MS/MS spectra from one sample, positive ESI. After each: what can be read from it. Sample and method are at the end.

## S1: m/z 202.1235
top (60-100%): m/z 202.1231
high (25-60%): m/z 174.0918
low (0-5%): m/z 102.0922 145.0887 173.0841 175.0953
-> Tentatively 6-ethoxy-2,4-dimethylquinoline, CCOc1ccc2nc(C)cc(C)c2c1 (C13H15NO, [M+H]+). RT 355 s.
Peak assignments: m/z 202.1231 precursor | m/z 174.0918 C11H12NO+ loss of C2H4
Possible structures for C13H15NO [M+H]+ (probability): 6-ethoxy-2,4-dimethylquinoline, CCOc1ccc2nc(C)cc(C)c2c1: 67% | none of these: 33%

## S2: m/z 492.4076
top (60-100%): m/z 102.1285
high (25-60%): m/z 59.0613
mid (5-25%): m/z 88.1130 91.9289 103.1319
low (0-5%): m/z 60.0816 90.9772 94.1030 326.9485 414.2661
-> Best ion formula, uncertain: C30H54NO4+. RT 355 s.
Peak assignments: m/z 102.1285 C6H16N+ | m/z 88.1130 C5H14N+

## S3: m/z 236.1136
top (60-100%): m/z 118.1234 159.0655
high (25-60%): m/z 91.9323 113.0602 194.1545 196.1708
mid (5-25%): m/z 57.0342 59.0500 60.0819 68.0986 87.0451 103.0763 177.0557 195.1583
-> Best ion formula, uncertain: C9H18NO6+. RT 356 s.
Peak assignments: m/z 159.0655 C7H11O4+ loss of C2H7NO2 | m/z 113.0602 C6H9O2+ | m/z 103.0763 C5H11O2+ | m/z 87.0451 C4H7O2+ | m/z 59.0500 C3H7O+ | m/z 57.0342 C3H5O+

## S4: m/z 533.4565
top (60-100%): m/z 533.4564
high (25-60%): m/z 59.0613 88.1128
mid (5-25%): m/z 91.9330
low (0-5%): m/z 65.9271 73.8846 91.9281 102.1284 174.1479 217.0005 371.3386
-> Best ion formula, uncertain: C32H62NaO4+. This ion alone may not settle the call. RT 358 s.

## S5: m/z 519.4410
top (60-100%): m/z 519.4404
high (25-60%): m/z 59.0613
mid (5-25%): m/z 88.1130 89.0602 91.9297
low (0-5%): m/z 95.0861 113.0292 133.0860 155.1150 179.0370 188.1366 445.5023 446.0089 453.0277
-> Best ion formula, uncertain: C31H60NaO4+. This ion alone may not settle the call. RT 359 s.

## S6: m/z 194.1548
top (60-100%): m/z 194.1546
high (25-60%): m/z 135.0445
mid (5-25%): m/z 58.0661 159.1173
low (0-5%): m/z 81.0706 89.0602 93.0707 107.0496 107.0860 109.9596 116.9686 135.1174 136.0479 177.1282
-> Ion C12H20NO+, likely [M+H]+ of C12H19NO; structure open. RT 361 s.

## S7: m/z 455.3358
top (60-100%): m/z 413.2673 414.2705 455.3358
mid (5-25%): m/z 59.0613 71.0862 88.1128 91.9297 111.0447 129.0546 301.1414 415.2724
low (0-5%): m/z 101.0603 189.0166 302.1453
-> Best ion formula, uncertain: C24H48NaO6+. This ion alone may not settle the call. Much of the strong signal is not assigned to this ion. RT 362 s.

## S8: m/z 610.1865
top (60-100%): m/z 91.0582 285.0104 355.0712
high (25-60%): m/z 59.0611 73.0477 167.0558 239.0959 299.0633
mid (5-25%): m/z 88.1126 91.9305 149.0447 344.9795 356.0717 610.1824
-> Reads as siloxane background ion. RT 363 s.

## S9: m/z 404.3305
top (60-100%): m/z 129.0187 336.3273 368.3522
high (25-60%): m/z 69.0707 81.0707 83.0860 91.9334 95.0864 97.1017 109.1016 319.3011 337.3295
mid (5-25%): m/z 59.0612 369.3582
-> Fragments with one fitting formula: 109.1016 C8H13+, 97.1017 C7H13+, 95.0864 C7H11+, 83.0860 C6H11+, 81.0707 C6H9+, 69.0707 C5H9+, 59.0612 C2H7N2+. No formula scored well. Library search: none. RT 363 s.

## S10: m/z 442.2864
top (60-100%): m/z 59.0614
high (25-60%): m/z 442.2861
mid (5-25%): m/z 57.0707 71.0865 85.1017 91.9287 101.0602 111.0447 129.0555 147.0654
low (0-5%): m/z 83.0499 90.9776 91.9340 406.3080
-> Fragments with one fitting formula: 85.1017 C6H13+, 71.0865 C5H11+, 59.0614 C2H7N2+, 57.0707 C4H9+. No formula scored well. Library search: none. RT 367 s.

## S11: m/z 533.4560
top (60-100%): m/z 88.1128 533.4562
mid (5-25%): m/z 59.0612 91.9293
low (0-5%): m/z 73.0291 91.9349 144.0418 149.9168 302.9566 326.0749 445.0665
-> Ion formula C32H62NaO4+; adduct and structure open. This ion alone may not settle the call. RT 367 s.

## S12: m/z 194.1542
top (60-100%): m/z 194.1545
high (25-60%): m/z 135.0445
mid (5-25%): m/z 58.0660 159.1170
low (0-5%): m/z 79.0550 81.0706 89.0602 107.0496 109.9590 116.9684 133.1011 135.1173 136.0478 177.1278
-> Ion C12H20NO+, likely [M+H]+ of C12H19NO; structure open. RT 372 s.

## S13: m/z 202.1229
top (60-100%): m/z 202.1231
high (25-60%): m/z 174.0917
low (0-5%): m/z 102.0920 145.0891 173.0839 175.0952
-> Tentatively 6-ethoxy-2,4-dimethylquinoline, CCOc1ccc2nc(C)cc(C)c2c1 (C13H15NO, [M+H]+). RT 373 s.
Peak assignments: m/z 202.1231 precursor | m/z 174.0917 C11H12NO+ loss of C2H4
Possible structures for C13H15NO [M+H]+ (probability): 6-ethoxy-2,4-dimethylquinoline, CCOc1ccc2nc(C)cc(C)c2c1: 67% | none of these: 33%

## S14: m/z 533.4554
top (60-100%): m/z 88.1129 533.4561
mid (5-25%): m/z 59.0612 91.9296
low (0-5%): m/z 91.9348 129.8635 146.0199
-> Ion formula C32H62NaO4+; adduct and structure open. This ion alone may not settle the call. RT 377 s.

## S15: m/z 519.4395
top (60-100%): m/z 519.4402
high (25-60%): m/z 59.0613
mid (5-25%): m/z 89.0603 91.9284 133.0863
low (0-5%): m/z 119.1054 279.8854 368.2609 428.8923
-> Ion formula C31H60NaO4+; adduct and structure open. This ion alone may not settle the call. RT 378 s.

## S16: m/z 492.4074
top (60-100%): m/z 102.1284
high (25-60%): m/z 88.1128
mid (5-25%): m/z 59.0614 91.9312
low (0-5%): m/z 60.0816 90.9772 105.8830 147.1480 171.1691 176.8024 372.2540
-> Best ion formula, uncertain: C30H54NO4+. RT 380 s.
Peak assignments: m/z 102.1284 C6H16N+ | m/z 88.1128 C5H14N+

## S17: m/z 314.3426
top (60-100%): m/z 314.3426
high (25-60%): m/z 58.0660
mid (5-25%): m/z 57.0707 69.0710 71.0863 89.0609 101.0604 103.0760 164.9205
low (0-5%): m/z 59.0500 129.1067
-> Best ion formula, uncertain: C20H44NO+. RT 380 s.
Peak assignments: m/z 314.3426 precursor | m/z 71.0863 C5H11+ | m/z 69.0710 C5H9+ | m/z 59.0500 C3H7O+ | m/z 58.0660 C3H8N+ | m/z 57.0707 C4H9+
Possible structures for C20H43NO [M+H]+ (probability): 3-heptadecoxypropan-1-amine, CCCCCCCCCCCCCCCCCOCCCN: 31% | none of these: 69%

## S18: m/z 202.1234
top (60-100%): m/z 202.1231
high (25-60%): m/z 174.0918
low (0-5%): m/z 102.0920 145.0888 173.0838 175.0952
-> Tentatively 6-ethoxy-2,4-dimethylquinoline, CCOc1ccc2nc(C)cc(C)c2c1 (C13H15NO, [M+H]+). Class: Quinolines and derivatives. RT 381 s.
Peak assignments: m/z 202.1231 precursor | m/z 174.0918 C11H12NO+ loss of C2H4
Possible structures for C13H15NO [M+H]+ (probability): 6-ethoxy-2,4-dimethylquinoline, CCOc1ccc2nc(C)cc(C)c2c1: 67% | none of these: 33%

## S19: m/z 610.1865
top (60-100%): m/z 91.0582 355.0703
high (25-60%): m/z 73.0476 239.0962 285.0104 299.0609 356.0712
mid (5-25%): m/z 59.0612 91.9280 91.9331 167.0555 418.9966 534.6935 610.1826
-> Reads as siloxane background ion. RT 382 s.

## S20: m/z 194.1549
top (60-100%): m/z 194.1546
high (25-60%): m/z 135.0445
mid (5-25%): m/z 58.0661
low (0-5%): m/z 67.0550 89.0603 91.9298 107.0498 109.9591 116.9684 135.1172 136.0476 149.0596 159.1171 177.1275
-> Ion C12H20NO+, likely [M+H]+ of C12H19NO; structure open. RT 383 s.

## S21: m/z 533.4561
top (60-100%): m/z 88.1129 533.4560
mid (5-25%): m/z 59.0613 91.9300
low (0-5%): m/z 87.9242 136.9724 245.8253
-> Ion formula C32H62NaO4+; adduct and structure open. This ion alone may not settle the call. RT 386 s.

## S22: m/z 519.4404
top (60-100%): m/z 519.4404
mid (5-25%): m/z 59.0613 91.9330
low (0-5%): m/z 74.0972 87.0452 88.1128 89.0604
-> Ion formula C31H60NaO4+; adduct and structure open. This ion alone may not settle the call. RT 387 s.

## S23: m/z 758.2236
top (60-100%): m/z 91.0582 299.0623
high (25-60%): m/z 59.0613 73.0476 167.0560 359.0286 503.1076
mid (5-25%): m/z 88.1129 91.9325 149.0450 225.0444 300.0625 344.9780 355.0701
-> Reads as siloxane background ion. RT 389 s.

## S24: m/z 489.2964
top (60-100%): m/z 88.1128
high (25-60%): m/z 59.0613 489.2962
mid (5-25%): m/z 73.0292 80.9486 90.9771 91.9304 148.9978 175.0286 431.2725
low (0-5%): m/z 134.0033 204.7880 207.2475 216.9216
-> Ion formula C23H47NaO7P+; adduct and structure open. This scan alone may not settle the call. Much of the strong signal is not assigned to this ion. RT 390 s.

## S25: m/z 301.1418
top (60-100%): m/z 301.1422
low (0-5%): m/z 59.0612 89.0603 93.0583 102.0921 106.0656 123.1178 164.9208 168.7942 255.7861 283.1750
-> Fragments with one fitting formula: 123.1178 C9H15+, 106.0656 C7H8N+, 89.0603 C4H9O2+, 59.0612 C2H7N2+. Possible markers: 89.0603 (polyethylene glycol unit). No formula scored well. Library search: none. RT 390 s.

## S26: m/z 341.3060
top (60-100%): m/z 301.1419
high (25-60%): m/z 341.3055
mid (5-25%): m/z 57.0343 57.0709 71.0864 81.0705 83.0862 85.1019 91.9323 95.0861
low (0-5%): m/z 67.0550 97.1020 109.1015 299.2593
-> Ion formula C21H41O3+; adduct and structure open. RT 394 s.

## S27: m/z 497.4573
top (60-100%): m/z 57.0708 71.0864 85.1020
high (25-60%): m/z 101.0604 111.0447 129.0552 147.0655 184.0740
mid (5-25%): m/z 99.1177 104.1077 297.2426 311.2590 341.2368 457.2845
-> Fragments with one fitting formula: 104.1077 C5H14NO+, 99.1177 C7H15+, 85.1020 C6H13+, 71.0864 C5H11+, 57.0708 C4H9+. Possible markers: 104.1077 (choline). No formula scored well. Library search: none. RT 398 s.

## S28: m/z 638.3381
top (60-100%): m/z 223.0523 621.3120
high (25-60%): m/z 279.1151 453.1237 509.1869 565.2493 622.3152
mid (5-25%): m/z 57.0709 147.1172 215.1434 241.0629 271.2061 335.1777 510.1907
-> Tentatively CC(C)(C)c1ccc(OP2OCC3(CO2)COP(=O)(Oc2ccc(C(C)(C)C)cc2C(C)(C)C)OC3)c(C(C)(C)C)c1 (C33H50O7P2, [M+NH4]+). RT 402 s.
Peak assignments: m/z 621.3120 C33H51O7P2+ loss of NH3 | m/z 565.2493 C29H43O7P2+ loss of C4H11N | m/z 509.1869 C25H35O7P2+ | m/z 453.1237 C21H27O7P2+ | m/z 271.2061 C19H27O+ | m/z 241.0629 C11H14O4P+ | m/z 215.1434 C15H19O+ | m/z 147.1172 C11H15+ | m/z 57.0709 C4H9+
Possible structures for C33H50O7P2 [M+NH4]+ (probability): CC(C)(C)c1ccc(OP2OCC3(CO2)COP(=O)(Oc2ccc(C(C)(C)C)cc2C(C)(C)C)OC3)c(C(C)(C)C)c1: 55% | none of these: 45%

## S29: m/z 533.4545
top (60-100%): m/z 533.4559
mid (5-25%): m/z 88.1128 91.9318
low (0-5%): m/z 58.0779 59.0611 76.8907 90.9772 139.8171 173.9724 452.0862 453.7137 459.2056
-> Ion formula C32H62NaO4+; adduct and structure open. This ion alone may not settle the call. RT 405 s.

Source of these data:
Species: Homo sapiens
Instrument: Q-Exactive
Preparation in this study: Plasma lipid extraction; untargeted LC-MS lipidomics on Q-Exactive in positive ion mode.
Clinical group: normal control
Material: plasma
Method: positive mode LC-MS, Q-Exactive
Data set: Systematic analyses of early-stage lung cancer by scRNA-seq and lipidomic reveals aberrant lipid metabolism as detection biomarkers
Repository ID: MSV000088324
